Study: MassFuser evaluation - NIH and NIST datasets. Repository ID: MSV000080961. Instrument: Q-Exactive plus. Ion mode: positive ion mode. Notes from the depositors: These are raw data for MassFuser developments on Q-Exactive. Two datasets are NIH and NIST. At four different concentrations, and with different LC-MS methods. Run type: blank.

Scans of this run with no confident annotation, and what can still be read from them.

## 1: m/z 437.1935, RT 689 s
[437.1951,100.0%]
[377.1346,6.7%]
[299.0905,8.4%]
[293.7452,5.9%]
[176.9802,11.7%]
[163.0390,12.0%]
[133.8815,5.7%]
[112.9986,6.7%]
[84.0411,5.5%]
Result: Best ion formula, uncertain: C24H30NaO6+.
Peak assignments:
- 163.0390: C9H7O3+
- 377.1346: C21H22NaO5+ (C3H8O lost)
- 437.1951: C24H30NaO6+ precursor

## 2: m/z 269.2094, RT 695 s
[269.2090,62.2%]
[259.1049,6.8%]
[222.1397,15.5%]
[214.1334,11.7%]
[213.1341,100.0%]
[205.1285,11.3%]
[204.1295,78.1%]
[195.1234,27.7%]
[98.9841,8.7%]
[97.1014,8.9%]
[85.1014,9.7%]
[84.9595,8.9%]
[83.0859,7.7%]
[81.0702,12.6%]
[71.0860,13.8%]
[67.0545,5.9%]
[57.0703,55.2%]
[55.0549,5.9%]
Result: Not annotated.

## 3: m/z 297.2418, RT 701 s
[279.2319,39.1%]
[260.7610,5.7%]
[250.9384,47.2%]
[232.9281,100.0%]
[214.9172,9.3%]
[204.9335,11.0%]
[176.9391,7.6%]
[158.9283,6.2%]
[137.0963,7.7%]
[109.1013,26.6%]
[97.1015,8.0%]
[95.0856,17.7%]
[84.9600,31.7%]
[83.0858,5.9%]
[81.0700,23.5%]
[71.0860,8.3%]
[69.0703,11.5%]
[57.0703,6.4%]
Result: Likely inorganic or metal-containing ion.
